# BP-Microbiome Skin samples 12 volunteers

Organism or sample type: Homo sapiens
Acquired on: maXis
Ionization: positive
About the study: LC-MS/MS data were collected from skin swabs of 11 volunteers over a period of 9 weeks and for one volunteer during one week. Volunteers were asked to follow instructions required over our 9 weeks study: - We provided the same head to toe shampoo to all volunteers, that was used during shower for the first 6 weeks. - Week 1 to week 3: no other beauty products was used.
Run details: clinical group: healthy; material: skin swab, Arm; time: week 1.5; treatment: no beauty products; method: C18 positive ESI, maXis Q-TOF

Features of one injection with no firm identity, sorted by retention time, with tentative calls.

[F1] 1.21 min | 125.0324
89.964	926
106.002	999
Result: Tentative composition C3H6N2NaO2+. Another ion of the same compound would help confirm this.

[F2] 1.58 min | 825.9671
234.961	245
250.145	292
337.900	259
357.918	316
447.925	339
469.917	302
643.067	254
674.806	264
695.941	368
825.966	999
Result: No confident formula. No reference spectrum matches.

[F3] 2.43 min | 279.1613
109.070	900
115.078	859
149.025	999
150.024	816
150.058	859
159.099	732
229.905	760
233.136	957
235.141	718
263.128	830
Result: Tentative composition C16H23O4+. This scan alone may not settle the call. Some main peaks are unassigned, so the spectrum may be mixed.

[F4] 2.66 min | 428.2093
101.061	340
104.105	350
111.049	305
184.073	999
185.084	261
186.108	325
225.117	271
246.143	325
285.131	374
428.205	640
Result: Neutral losses: C12H20O10 to 104.105. Fragments with one fitting formula: 101.061 C5H9O2+. No confident formula. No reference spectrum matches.

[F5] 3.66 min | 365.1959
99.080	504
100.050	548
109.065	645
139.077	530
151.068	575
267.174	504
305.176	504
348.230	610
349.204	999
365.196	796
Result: Tentative composition C20H29O6+. Some main peaks are unassigned, so the spectrum may be mixed.

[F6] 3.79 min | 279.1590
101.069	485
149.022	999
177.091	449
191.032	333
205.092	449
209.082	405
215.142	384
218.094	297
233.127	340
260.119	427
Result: [M+H]+ of C16H22O4; a weak lead is Dibutyl phthalate, CCCCOC(=O)c1ccccc1C(=O)OCCCC or something close to it.

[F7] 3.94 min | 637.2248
111.084	247
146.074	301
171.121	280
225.108	259	C10H18NaO4+
320.192	272
335.132	280
410.125	263
440.140	385
523.124	272	C25H24NaO11+
637.226	999	C32H38NaO12+ precursor
Result: Tentative composition C32H38NaO12+. Likely class: Furanoid lignans.
Possible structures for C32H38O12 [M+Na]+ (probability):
buddlenol C, COc1cc(C(O)C(CO)Oc2c(OC)cc(C3OCC4C(c5cc(OC)c(O)c(OC)c5)OCC34)cc2OC)ccc1O 0.12
COc1ccc(C(O)C(CO)Oc2c(OC)cc(C3OCC4C(c5cc(OC)c(O)c(OC)c5)OCC34)cc2OC)cc1O 0.04
COc1cc(C(O)C(OC)Oc2c(OC)cc(C3OCC4C(c5cc(OC)c(O)c(OC)c5)OCC34)cc2OC)ccc1O 0.04
not listed 0.80

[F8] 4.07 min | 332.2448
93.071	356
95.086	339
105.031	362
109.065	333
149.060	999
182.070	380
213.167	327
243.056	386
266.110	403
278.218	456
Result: Tentative composition C17H34NO5+. The call may need more than this one scan. Some main peaks are unassigned, so the spectrum may be mixed.
